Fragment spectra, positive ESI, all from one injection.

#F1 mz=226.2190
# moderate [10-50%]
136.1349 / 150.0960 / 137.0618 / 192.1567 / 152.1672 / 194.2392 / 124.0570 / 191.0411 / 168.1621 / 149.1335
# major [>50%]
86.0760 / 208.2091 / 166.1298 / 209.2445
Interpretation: Precursor loses H2O to 208.2091. It comes off at 1.4 min.

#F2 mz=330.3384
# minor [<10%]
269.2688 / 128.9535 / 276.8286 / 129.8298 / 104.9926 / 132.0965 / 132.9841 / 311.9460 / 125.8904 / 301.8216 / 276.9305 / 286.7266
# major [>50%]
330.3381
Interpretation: The ion is C20H44NO2+. This scan alone may not settle the call. It comes off at 1.5 min.

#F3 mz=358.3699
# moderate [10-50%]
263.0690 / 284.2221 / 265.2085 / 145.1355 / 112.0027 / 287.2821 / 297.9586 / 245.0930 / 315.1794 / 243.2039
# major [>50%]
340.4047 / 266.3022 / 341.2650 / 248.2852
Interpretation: Best ion formula, uncertain: C22H48NO2+. Much of the strong signal is not assigned to this ion. It comes off at 1.5 min.

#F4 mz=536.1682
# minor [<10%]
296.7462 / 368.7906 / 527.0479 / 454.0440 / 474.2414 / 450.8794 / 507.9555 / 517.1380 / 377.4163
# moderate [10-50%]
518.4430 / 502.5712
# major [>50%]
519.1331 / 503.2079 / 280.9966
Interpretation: Likely siloxane background ion. This scan alone may not settle the call. It comes off at 1.6 min.

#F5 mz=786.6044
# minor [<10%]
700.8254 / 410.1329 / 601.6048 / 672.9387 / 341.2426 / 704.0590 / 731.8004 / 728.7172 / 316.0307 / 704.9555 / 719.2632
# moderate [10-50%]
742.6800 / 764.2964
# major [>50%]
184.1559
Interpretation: Best ion formula, uncertain: C44H85NO8P+. Much of the strong signal is not assigned to this ion. It comes off at 1.6 min.

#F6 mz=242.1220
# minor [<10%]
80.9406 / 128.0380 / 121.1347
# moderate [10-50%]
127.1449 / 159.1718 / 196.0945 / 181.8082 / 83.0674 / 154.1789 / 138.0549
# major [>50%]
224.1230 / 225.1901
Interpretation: Best ion formula, uncertain: C12H20NO2S+. This scan alone may not settle the call. Much of the strong signal is not assigned to this ion. It comes off at 1.7 min.

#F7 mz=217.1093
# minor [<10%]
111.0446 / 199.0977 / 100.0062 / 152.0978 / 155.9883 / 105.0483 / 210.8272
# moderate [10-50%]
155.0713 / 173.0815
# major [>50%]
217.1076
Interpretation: Precursor loses H2O to 199.0977. Small ions: 155.0713 C8H11O3+, 111.0446 C6H7O2+. It comes off at 1.7 min.

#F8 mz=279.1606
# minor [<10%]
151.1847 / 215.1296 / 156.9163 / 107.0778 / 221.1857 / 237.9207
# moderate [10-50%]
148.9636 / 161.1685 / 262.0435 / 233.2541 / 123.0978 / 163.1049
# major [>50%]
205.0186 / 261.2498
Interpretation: Best ion formula, uncertain: C16H23O4+. This scan alone may not settle the call. Much of the strong signal is not assigned to this ion. It comes off at 1.8 min.

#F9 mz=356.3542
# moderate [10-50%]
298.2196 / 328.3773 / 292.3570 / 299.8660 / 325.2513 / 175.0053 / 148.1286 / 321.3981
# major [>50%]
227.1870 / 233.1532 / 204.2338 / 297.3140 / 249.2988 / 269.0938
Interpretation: Best ion formula, uncertain: C22H46NO2+. Much of the strong signal is not assigned to this ion. It comes off at 1.8 min.

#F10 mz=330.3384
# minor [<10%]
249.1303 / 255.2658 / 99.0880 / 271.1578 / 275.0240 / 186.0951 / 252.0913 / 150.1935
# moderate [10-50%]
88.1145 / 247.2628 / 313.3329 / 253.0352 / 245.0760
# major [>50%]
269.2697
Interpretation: Best ion formula, uncertain: C20H44NO2+. This scan alone may not settle the call. It comes off at 1.9 min.

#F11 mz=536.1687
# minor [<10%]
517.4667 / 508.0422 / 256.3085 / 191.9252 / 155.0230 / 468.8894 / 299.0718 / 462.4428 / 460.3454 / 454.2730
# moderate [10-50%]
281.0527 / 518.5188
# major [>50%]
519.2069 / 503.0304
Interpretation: Likely siloxane background ion. This scan alone may not settle the call. It comes off at 2.0 min.

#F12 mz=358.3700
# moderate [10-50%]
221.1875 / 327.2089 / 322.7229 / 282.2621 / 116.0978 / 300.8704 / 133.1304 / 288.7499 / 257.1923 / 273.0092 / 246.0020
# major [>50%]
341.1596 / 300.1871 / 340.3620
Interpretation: Best ion formula, uncertain: C22H48NO2+. This scan alone may not settle the call. Much of the strong signal is not assigned to this ion. It comes off at 2.1 min.

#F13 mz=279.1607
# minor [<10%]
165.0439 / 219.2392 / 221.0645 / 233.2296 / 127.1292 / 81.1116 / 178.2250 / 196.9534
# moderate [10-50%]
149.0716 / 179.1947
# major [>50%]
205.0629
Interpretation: Best ion formula, uncertain: C16H23O4+. This scan alone may not settle the call. Much of the strong signal is not assigned to this ion. It comes off at 2.2 min.

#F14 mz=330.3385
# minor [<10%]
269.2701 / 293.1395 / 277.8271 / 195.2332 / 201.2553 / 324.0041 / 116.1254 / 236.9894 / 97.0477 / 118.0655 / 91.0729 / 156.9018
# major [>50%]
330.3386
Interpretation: The ion is C20H44NO2+. This scan alone may not settle the call. It comes off at 2.2 min.

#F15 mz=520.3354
# minor [<10%]
503.3103 [C22H47O12+] / 280.2654 [C18H34NO+] / 115.0570 / 131.0713 / 123.8579 / 489.0078 / 414.2865 / 199.1513 / 207.8509 / 248.8575
# moderate [10-50%]
177.1132 [C8H17O4+ (piece *CCOCCOCCOCCO)] / 502.5005 / 264.2696 [C18H34N+]
# major [>50%]
133.0865 [C6H13O3+ (piece *CCOCCOCCO)]
Interpretation: [M+NH4]+ of C22H46O12, probably undecaethylene glycol, OCCOCCOCCOCCOCCOCCOCCOCCOCCOCCOCCO. Likely class: Organooxygen compounds. It comes off at 2.3 min.
Structure candidates for C22H46O12 [M+NH4]+, most likely first: undecaethylene glycol, OCCOCCOCCOCCOCCOCCOCCOCCOCCOCCOCCO 0.78; something else 0.22

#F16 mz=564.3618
# minor [<10%]
305.9045 / 324.0091 / 495.4441 / 441.2079 / 131.0715 [C6H11O3+] / 213.0657 / 188.9531 [CHO11+] / 394.4266 / 467.6508 / 196.1766 / 377.0852 / 411.2445
# moderate [10-50%]
177.1130 [C8H17O4+ (piece *CCOCCOCCOCCO)]
# major [>50%]
133.0867 [C6H13O3+ (piece *CCOCCOCCO)]
Interpretation: [M+NH4]+ of C24H50O13, probably dodecaethylene glycol, OCCOCCOCCOCCOCCOCCOCCOCCOCCOCCOCCOCCO. This scan alone may not settle the call. It comes off at 2.3 min.
Structure candidates for C24H50O13 [M+NH4]+, most likely first: dodecaethylene glycol, OCCOCCOCCOCCOCCOCCOCCOCCOCCOCCOCCOCCO 0.72; OCCOCCOCCOCCOCCOCCCCOCCOCCOCCOCCOCCOO 0.03; something else 0.25

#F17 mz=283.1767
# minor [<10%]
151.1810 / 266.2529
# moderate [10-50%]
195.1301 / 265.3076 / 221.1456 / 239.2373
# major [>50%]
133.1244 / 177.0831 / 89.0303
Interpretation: The ion is C12H27O7+. This scan alone may not settle the call. Much of the strong signal is not assigned to this ion. It comes off at 2.4 min.

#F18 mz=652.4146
# minor [<10%]
184.0742 / 638.3472 / 598.2006 / 196.1611 / 188.8724 / 323.9946 / 357.9928 / 408.4917 / 424.8690 / 476.0798 / 111.8876
# moderate [10-50%]
177.1132 [C8H17O4+ (piece *CCOCCOCCOCCO)] / 115.0563
# major [>50%]
133.0865 [C6H13O3+ (piece *CCOCCOCCO)]
Interpretation: [M+NH4]+ of C28H58O15, probably HO-PEG14-OH, OCCOCCOCCOCCOCCOCCOCCOCCOCCOCCOCCOCCOCCOCCO. This scan alone may not settle the call. It comes off at 2.4 min.
Structure candidates for C28H58O15 [M+NH4]+, most likely first: HO-PEG14-OH, OCCOCCOCCOCCOCCOCCOCCOCCOCCOCCOCCOCCOCCOCCO 0.72; something else 0.28

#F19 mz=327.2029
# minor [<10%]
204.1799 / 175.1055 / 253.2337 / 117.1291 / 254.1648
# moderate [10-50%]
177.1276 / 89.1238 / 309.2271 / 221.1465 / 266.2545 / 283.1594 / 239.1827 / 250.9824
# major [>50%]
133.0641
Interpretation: The ion is C14H31O8+. This scan alone may not settle the call. Much of the strong signal is not assigned to this ion. It comes off at 2.4 min.

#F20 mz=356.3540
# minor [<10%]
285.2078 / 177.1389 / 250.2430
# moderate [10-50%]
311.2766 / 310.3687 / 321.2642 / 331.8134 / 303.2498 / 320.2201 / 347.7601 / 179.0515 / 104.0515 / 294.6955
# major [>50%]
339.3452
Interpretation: Best ion formula, uncertain: C22H46NO2+. Much of the strong signal is not assigned to this ion. It comes off at 2.4 min.

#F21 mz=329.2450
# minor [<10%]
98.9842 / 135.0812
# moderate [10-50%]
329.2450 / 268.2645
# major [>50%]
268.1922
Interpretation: Ranked ion formulas (unconfirmed): C17H33N2O4+, score 0.55. The first would be C17H32N2O4 as [M+H]+. It comes off at 2.4 min.

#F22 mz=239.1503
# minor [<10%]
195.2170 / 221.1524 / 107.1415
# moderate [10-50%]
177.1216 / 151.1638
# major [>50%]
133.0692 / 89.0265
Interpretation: The ion is C10H23O6+. This scan alone may not settle the call. It comes off at 2.4 min.

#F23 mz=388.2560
# minor [<10%]
283.1773 [C12H27O7+ (piece *OCCOCCOCCOCCOCCOCCO)] / 327.2047 / 221.1393 / 131.0713 / 322.8519 / 333.9039 / 91.0762 / 276.1590
# moderate [10-50%]
177.1129 [C8H17O4+ (piece *CCOCCOCCOCCO)] / 115.0565 / 159.0827 / 371.2308 / 203.1091
# major [>50%]
133.0865 [C6H13O3+ (piece *CCOCCOCCO)]
Interpretation: [M+NH4]+ of C16H34O9, probably Octaethylene glycol, OCCOCCOCCOCCOCCOCCOCCOCCO. It comes off at 2.5 min.
Structure candidates for C16H34O9 [M+NH4]+, most likely first: Octaethylene glycol, OCCOCCOCCOCCOCCOCCOCCOCCO 0.88; something else 0.12

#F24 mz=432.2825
# minor [<10%]
221.1406 / 131.0709 / 128.9543
# moderate [10-50%]
177.1131 [C8H17O4+ (piece *CCOCCOCCOCCO)] / 159.0831 / 115.0565 / 203.1095 / 415.2558 [C18H39O10+]
# major [>50%]
133.0866 [C6H13O3+ (piece *CCOCCOCCO)]
Interpretation: [M+NH4]+ of C18H38O10, probably Nonaethylene glycol, OCCOCCOCCOCCOCCOCCOCCOCCOCCO. Likely class: Organooxygen compounds. It comes off at 2.5 min.
Structure candidates for C18H38O10 [M+NH4]+, most likely first: Nonaethylene glycol, OCCOCCOCCOCCOCCOCCOCCOCCOCCO 0.79; something else 0.21

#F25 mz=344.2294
# minor [<10%]
159.0824 / 203.1092 / 321.3670 / 283.1729 / 182.1162 / 210.0301 / 223.0887 / 219.9625 / 224.1313 / 324.1259 / 181.9797
# moderate [10-50%]
327.2018 / 177.1130 [C8H17O4+ (piece *CCOCCOCCOCCO)]
# major [>50%]
133.0866 [C6H13O3+ (piece *CCOCCOCCO)]
Interpretation: [M+NH4]+ of C14H30O8, probably heptaethylene glycol, OCCOCCOCCOCCOCCOCCOCCO. This scan alone may not settle the call. It comes off at 2.5 min.
Structure candidates for C14H30O8 [M+NH4]+, most likely first: heptaethylene glycol, OCCOCCOCCOCCOCCOCCOCCO 0.90; something else 0.10

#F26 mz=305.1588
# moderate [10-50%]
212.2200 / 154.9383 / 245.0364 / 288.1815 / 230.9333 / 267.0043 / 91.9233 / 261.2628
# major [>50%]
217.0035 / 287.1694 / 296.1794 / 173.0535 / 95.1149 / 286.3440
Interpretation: The ion is C12H26NaO7+. This ion alone may not settle the call. Much of the strong signal is not assigned to this ion. It comes off at 2.6 min.

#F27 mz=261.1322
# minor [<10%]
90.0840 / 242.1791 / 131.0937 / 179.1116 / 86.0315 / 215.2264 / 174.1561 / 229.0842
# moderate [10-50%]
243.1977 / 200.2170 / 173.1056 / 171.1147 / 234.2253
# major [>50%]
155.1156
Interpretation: Best ion formula, uncertain: C10H22NaO6+. This scan alone may not settle the call. Much of the strong signal is not assigned to this ion. It comes off at 2.7 min.

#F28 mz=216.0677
# minor [<10%]
128.0147 [C3H7NNaOS+] / 184.9878
# major [>50%]
216.0673 [C7H15NNaO3S+ precursor]
Interpretation: Ion C7H15NNaO3S+, likely [M+Na]+ of C7H15NO3S; structure open. This scan alone may not settle the call. It comes off at 2.9 min.

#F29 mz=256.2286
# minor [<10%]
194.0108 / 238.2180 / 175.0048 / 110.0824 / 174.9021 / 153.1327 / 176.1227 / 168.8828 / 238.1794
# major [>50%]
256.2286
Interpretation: Best ion formula, uncertain: C15H30NO2+. This scan alone may not settle the call. It comes off at 2.9 min.

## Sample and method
Organism: Homo sapiens
Instrument: LTQ Orbitrap Velos
Material: cells
Strain: HEK293T
Treatment: viral protein NSP7 plasmid
Time: 48 h
Title: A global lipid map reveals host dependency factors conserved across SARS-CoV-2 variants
